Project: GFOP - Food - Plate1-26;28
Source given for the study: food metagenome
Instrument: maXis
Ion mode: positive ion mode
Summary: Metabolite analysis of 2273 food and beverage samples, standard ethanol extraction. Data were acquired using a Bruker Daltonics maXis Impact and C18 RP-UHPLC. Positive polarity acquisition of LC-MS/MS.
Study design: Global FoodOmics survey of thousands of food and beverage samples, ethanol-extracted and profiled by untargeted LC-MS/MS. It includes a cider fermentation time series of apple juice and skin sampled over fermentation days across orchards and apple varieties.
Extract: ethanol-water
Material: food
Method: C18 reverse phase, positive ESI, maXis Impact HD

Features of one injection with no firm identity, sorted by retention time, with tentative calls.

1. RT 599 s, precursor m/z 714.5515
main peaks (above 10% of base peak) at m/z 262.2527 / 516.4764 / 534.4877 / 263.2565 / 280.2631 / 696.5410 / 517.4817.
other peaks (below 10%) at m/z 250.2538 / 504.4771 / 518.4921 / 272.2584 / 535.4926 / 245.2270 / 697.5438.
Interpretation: Tentatively the lipid HexCer 34:2;O3 (C40H75NO9, [M+H]+).
Fragment ions: 696.5410 C40H74NO8+; 534.4877 C34H64NO3+; 518.4921 C34H64NO2+; 516.4764 C34H62NO2+; 504.4771 C33H62NO2+; 280.2631 C18H34NO+; 272.2584 C16H34NO2+; 262.2527 C18H32N+; 250.2538 C17H32N+; 245.2270 C18H29+

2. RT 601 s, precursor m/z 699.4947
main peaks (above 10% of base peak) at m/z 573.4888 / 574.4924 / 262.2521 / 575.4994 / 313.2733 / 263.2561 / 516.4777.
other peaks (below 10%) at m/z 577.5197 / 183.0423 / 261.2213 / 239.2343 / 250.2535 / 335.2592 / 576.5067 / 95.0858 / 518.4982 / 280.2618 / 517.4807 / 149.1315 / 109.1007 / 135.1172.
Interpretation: CCC=CCC=CCC=CCCCCCCCC(=O)OC(COC(=O)CCCCCCCCCCCCCCC)COP(=O)(O)OCC or a close isomer (C39H71O8P, [M+H]+).

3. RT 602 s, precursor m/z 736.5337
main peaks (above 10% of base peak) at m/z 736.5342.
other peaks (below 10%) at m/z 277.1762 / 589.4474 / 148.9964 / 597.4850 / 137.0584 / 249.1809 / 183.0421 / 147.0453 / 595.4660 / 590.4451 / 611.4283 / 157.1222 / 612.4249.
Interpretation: Ion formula probably C42H74NO9+. A better scan would help confirm this.

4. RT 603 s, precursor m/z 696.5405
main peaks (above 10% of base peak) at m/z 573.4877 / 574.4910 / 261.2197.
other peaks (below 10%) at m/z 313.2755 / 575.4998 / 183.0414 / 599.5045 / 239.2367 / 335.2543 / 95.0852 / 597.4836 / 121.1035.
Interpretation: Ion formula probably C40H74NO8+.
Fragment ions: 599.5045 C39H67O4+; 573.4877 C37H65O4+; 239.2367 C16H31O+; 95.0852 C7H11+

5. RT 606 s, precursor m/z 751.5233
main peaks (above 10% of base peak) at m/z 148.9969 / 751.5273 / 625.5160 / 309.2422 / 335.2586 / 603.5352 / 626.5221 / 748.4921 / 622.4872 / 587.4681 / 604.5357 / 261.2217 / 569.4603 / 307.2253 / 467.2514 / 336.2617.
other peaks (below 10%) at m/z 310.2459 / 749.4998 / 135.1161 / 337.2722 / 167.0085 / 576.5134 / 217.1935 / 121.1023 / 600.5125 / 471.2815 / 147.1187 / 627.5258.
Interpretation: Likely CCCCCC=CCC=CCCCCCCCC(=O)OC(COC(=O)CCCCCCCCCCCCCCCCC)COP(=O)(O)OCC or a close isomer (C41H77O8P, [M+Na]+).
Possible structures for C41H77O8P [M+Na]+ (probability): 0.16 CCCCCC=CCC=CCCCCCCCC(=O)OC(COC(=O)CCCCCCCCCCCCCCCCC)COP(=O)(O)OCC; 0.16 CCCCCCCCC=CCCCCCCCC(=O)OCC(COP(=O)(O)OCC)OC(=O)CCCCCCCC=CCCCCCCCC; 0.04 CCCCCC=CCC=CCCCCCCCCCCCC(=O)OC(COC(=O)CCCCCCCCCCCCC)COP(=O)(O)OCC; 0.03 CCCC=CCC=CCCCCCCCC(=O)OC(COC(=O)CCCCCCCCCCCCCCCCCCC)COP(=O)(O)OCC; 0.03 CCCCC=CCC=CCCCCCCCC(=O)OC(COC(=O)CCCCCCCCCCCCCCCCCC)COP(=O)(O)OCC; 0.58 other
Fragment ions: 751.5273 C41H77NaO8P+ precursor; 603.5352 C39H71O4+; 587.4681 C37H63O5+; 337.2722 C19H38NaO3+; 335.2586 C21H35O3+; 309.2422 C19H33O3+; 307.2253 C17H32NaO3+; 261.2217 C18H29O+; 167.0085 C2H9NaO5P+; 148.9969 C2H7NaO4P+; 135.1161 C10H15+

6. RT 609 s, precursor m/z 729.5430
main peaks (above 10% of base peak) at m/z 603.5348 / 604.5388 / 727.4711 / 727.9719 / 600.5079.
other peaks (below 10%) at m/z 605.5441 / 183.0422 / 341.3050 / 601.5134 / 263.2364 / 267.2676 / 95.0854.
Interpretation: [M+H]+ of C41H77O8P; a weak lead is CCCCCC=CCC=CCCCCCCCC(=O)OC(COC(=O)CCCCCCCCCCCCCCCCC)COP(=O)(O)OCC or something close to it.

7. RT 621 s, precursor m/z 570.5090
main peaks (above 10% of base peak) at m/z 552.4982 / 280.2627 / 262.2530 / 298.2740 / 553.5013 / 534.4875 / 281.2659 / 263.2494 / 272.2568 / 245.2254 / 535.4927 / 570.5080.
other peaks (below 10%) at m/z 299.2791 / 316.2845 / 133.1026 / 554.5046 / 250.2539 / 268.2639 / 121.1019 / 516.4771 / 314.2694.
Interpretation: Ion C34H68NO5+, likely [M+H]+ of C34H67NO5; structure open.
Fragment ions: 570.5080 C34H68NO5+ precursor; 552.4982 C34H66NO4+; 534.4875 C34H64NO3+; 516.4771 C34H62NO2+; 316.2845 C18H38NO3+; 314.2694 C18H36NO3+; 298.2740 C18H36NO2+; 280.2627 C18H34NO+; 268.2639 C17H34NO+; 262.2530 C18H32N+; 245.2254 C18H29+; 121.1019 C9H13+

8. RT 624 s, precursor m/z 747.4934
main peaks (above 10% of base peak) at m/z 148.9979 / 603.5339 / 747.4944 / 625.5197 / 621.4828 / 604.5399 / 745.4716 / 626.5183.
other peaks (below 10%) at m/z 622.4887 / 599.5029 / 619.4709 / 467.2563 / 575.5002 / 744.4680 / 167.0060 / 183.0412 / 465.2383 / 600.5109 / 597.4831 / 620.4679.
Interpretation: Ion C41H73NaO8P+, likely [M+Na]+ of C41H73O8P; structure open.
Possible structures for C41H73O8P [M+Na]+ (probability): 0.30 CCCCCC=CCC=CCCCCCCCC(=O)OCC(COP(=O)(O)OCC)OC(=O)CCCCCCCC=CCC=CCCCCC; 0.12 CCCC=CCC=CCCCCCCCC(=O)OCC(COP(=O)(O)OCC)OC(=O)CCCCCCCCCC=CCC=CCCCCC; 0.05 CCC=CCC=CCC=CCC=CCCC(=O)OC(COC(=O)CCCCCCCCCCCCCCCCCCC)COP(=O)(O)OCC; 0.04 CCCCC=CCC=CCCCCCCCC(=O)OCC(COP(=O)(O)OCC)OC(=O)CCCCCCCC=CCC=CCCCCCC; 0.49 other
Fragment ions: 747.4944 C41H73NaO8P+ precursor; 575.5002 C35H68NaO4+; 467.2563 C25H40O6P+; 465.2383 C23H39NaO6P+; 148.9979 C2H7NaO4P+
